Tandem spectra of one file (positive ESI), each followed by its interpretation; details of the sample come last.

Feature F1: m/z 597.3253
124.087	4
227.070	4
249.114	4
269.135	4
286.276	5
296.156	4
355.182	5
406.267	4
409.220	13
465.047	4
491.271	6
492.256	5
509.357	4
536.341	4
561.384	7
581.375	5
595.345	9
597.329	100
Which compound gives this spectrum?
Tentative composition C29H50NaO11+. This scan alone may not settle the call. Observed at 5.2 min.

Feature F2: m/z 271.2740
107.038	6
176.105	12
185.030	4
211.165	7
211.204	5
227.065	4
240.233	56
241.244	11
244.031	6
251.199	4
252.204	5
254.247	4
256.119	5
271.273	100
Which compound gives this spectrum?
[M+H]+ of C16H34N2O; a weak lead is putrescine-C12:0, CCCCCCCCCCCC(=O)NCCCCN or something close to it. This scan alone may not settle the call. Observed at 4.7 min.
Peak assignments: m/z 240.233 C15H30NO+ loss of CH5N | m/z 254.247 C16H32NO+ loss of NH3 | m/z 271.273 precursor

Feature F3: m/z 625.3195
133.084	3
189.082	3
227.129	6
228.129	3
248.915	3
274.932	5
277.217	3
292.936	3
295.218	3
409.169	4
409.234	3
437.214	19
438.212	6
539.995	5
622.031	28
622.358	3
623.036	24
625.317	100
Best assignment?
Tentative composition C30H50NaO12+. This scan alone may not settle the call. Observed at 5.3 min.

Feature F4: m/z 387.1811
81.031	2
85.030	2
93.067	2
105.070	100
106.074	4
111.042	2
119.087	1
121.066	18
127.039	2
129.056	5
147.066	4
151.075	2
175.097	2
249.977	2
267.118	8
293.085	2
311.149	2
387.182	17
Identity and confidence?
Ion C22H27O6+, likely [M+H]+ of C22H26O6; structure open. Observed at 4.8 min.
Possible structures for C22H26O6 [M+H]+ (probability): 0.51 Cc1ccc(C2OC3COC(c4ccc(C)cc4)OC3C(C(O)CO)O2)cc1 | 0.05 Cc1ccc(C2OCC(C3OC(c4ccc(C)cc4)OC3C(O)CO)O2)cc1 | 0.04 Cc1ccc(C2OCC(C(O)C(O)C3COC(c4ccc(C)cc4)O3)O2)cc1 | 0.40 not listed
Peak assignments: m/z 105.070 C8H9+ | m/z 121.066 C8H9O+ | m/z 147.066 C6H11O4+ | m/z 267.118 C21H15+ | m/z 387.182 precursor

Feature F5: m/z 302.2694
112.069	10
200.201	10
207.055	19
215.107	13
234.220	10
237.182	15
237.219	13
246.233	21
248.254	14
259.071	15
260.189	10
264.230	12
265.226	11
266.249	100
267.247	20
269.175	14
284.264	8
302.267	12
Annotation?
Tentative composition C17H36NO3+. Observed at 4.7 min.

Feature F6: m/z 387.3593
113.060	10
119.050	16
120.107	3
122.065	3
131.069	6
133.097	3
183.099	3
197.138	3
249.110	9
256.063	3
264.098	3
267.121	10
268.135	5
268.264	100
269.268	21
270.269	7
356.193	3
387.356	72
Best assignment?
[M]+ of C22H47N2O3; a weak lead is CCCCCCCCCCCCCC(=O)NCCC[N+](C)(C)CC(O)CO or something close to it. This scan alone may not settle the call. Observed at 5.1 min.
Possible structures for C22H47N2O3 [M]+ (probability): 0.64 CCCCCCCCCCCCCC(=O)NCCC[N+](C)(C)CC(O)CO | 0.36 not listed
Peak assignments: m/z 113.060 C6H9O2+ | m/z 119.050 C8H7O+ | m/z 131.069 C6H11O3+ | m/z 268.264 C17H34NO+ | m/z 387.356 precursor

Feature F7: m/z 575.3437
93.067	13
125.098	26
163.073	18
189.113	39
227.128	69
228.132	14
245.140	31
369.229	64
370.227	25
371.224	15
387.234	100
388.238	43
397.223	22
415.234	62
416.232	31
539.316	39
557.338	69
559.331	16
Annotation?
Composition C29H51O11+; not identified further. This scan alone may not settle the call. Observed at 5.2 min.

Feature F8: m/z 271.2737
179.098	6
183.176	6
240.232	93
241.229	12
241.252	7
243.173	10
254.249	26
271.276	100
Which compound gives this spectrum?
Ion C16H35N2O+, likely [M+H]+ of C16H34N2O; structure open. Observed at 4.7 min.
Possible structures for C16H34N2O [M+H]+ (probability): 0.30 N-[3-(methylamino)propyl]dodecanamide, CCCCCCCCCCCC(=O)NCCCNC | 0.07 N-(3-aminopropyl)-N-methyldodecanamide, CCCCCCCCCCCC(=O)N(C)CCCN | 0.63 not listed
Peak assignments: m/z 240.232 C15H30NO+ loss of CH5N | m/z 241.229 C14H29N2O+ loss of C2H6 | m/z 254.249 C16H32NO+ loss of NH3 | m/z 271.276 precursor

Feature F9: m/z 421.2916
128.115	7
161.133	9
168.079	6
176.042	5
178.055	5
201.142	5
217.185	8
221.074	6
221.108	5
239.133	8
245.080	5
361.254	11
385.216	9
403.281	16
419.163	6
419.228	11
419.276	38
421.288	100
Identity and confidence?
Neutral losses: H2O to 403.281. Low-mass fragments fit 161.133 C12H17+. Ranked ion formulas (unconfirmed): C20H41N2O7+ (43% of fragment height). Observed at 4.6 min.

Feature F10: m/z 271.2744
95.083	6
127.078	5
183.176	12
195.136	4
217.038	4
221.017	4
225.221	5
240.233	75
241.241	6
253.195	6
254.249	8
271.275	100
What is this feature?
[M+H]+ of C16H34N2O; a weak lead is putrescine-C12:0, CCCCCCCCCCCC(=O)NCCCCN or something close to it. This scan alone may not settle the call. Observed at 4.7 min.
Peak assignments: m/z 225.221 C15H29O+ loss of CH6N2 | m/z 240.233 C15H30NO+ loss of CH5N | m/z 254.249 C16H32NO+ loss of NH3 | m/z 271.275 precursor

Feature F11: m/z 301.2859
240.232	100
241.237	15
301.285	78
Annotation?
[M+H]+ of C17H36N2O2; a weak lead is lauramidopropyl dimethylamine oxide, CCCCCCCCCCCC(=O)NCCC[N+](C)(C)[O-] or something close to it. Observed at 4.8 min.
Possible structures for C17H36N2O2 [M+H]+ (probability): 0.65 lauramidopropyl dimethylamine oxide, CCCCCCCCCCCC(=O)NCCC[N+](C)(C)[O-] | 0.35 not listed
Peak assignments: m/z 240.232 C15H30NO+ loss of C2H7NO | m/z 301.285 precursor

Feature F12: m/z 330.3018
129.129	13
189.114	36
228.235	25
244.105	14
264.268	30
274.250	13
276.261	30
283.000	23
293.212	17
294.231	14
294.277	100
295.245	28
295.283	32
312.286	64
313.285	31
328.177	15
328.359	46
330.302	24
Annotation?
Composition C19H40NO3+; not identified further. This scan alone may not settle the call. Much of the strong signal is not assigned to this ion. Observed at 5.2 min.

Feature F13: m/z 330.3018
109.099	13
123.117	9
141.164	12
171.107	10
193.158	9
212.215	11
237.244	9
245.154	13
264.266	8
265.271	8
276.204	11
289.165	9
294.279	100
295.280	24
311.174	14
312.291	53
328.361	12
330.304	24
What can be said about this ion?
Tentative composition C19H40NO3+. Observed at 5.2 min.
Peak assignments: m/z 123.117 C9H15+ | m/z 141.164 C10H21+ | m/z 294.279 C19H36NO+ loss of 2 H2O | m/z 312.291 C19H38NO2+ loss of H2O

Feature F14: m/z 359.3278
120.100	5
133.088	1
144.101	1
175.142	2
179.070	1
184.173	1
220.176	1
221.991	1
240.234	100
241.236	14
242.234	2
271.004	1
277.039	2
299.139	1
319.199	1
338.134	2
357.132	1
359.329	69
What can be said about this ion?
Tentative composition C20H43N2O3+. This scan alone may not settle the call. Observed at 4.6 min.

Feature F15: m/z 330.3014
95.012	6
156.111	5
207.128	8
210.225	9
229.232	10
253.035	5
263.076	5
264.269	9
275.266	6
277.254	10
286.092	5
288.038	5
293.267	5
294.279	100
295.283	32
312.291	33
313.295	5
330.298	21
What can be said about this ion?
Composition C19H40NO3+; not identified further. This scan alone may not settle the call. Observed at 5.2 min.
Peak assignments: m/z 264.269 C18H34N+ loss of CH6O3 | m/z 277.254 C19H33O+ loss of 2 H2O + NH3 | m/z 294.279 C19H36NO+ loss of 2 H2O | m/z 312.291 C19H38NO2+ loss of H2O | m/z 330.298 precursor

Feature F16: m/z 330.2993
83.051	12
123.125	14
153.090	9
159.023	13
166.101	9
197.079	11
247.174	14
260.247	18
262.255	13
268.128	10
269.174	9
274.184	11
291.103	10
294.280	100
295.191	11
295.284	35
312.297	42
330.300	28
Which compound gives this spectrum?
Tentative composition C19H40NO3+. Observed at 5.1 min.

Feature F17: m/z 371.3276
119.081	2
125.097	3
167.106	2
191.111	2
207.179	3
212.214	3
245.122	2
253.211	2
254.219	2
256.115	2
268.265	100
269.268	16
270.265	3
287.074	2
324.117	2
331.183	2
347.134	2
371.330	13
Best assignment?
Tentative composition C21H43N2O3+. Observed at 5.3 min.
Peak assignments: m/z 268.265 C17H34NO+ | m/z 371.330 precursor

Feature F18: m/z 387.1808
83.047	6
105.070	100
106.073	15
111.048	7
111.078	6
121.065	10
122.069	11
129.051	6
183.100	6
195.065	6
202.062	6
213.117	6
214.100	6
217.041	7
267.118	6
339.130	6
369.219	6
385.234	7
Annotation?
Tentative composition C22H27O6+. Observed at 4.8 min.
Possible structures for C22H26O6 [M+H]+ (probability): 0.43 Cc1ccc(C2OC3COC(c4ccc(C)cc4)OC3C(C(O)CO)O2)cc1 | 0.57 not listed
Peak assignments: m/z 105.070 C8H9+ | m/z 121.065 C8H9O+ | m/z 195.065 C10H11O4+ | m/z 267.118 C21H15+

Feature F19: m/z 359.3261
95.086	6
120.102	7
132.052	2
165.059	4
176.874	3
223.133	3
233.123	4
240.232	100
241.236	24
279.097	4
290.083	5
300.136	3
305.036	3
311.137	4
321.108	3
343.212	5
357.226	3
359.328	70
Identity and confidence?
Tentative composition C20H43N2O3+. This scan alone may not settle the call. Observed at 4.6 min.
Peak assignments: m/z 95.086 C7H11+ | m/z 120.102 C5H14NO2+ | m/z 240.232 C15H30NO+ | m/z 359.328 precursor

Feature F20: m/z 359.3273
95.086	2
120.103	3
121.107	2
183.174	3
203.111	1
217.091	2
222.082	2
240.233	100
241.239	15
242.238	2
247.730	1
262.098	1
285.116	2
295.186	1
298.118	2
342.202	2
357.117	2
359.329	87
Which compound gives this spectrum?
[M]+ of C20H43N2O3; probably CCCCCCCCCCCC(=O)NCCC[N+](C)(C)CC(O)CO or a near isomer. This scan alone may not settle the call. Observed at 4.6 min.
Possible structures for C20H43N2O3 [M]+ (probability): 0.71 CCCCCCCCCCCC(=O)NCCC[N+](C)(C)CC(O)CO | 0.29 not listed
Peak assignments: m/z 240.233 C15H30NO+ | m/z 359.329 precursor

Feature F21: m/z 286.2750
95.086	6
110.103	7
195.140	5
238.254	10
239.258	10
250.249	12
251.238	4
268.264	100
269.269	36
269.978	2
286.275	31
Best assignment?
Composition C17H36NO2+; not identified further. This scan alone may not settle the call. Observed at 5.2 min.
Peak assignments: m/z 95.086 C7H11+ | m/z 238.254 C16H32N+ loss of CH4O2 | m/z 251.238 C17H31O+ loss of H2O + NH3 | m/z 268.264 C17H34NO+ loss of H2O | m/z 286.275 precursor

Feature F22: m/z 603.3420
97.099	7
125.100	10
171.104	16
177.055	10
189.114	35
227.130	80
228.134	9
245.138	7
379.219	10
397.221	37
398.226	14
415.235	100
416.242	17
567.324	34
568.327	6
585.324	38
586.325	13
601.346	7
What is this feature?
Tentative composition C30H51O12+. This scan alone may not settle the call. Observed at 5.3 min.

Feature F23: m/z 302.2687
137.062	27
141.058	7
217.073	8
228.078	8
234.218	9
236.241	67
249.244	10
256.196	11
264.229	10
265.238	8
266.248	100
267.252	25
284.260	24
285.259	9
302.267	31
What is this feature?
Tentative composition C17H36NO3+. This scan alone may not settle the call. Observed at 4.6 min.

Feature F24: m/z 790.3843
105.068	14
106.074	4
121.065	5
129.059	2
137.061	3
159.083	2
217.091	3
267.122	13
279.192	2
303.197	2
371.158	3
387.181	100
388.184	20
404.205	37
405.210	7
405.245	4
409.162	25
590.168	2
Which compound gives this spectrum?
Tentative composition C44H56NO12+. Another ion of the same compound would help confirm this. Observed at 4.8 min.
Peak assignments: m/z 121.065 C8H9O+ | m/z 267.122 C14H19O5+ | m/z 387.181 C22H27O6+ | m/z 404.205 C22H30NO6+ | m/z 409.162 C24H25O6+

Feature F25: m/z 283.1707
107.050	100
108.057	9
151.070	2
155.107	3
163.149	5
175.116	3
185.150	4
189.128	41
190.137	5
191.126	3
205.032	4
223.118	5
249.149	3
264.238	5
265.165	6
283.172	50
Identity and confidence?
Ranked ion formulas (unconfirmed): C19H23O2+ (49% of fragment height). Top candidate: [M+H]+ of C19H22O2. Assuming C19H23O2+: assigned ions: 189.128 C13H17O+, 107.050 C7H7O+. Observed at 4.5 min.

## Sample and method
Source: Homo sapiens
Acquired on: maXis
Preparation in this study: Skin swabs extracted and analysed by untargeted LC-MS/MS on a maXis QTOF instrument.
Clinical group: psoriasis
Material: skin swab
Data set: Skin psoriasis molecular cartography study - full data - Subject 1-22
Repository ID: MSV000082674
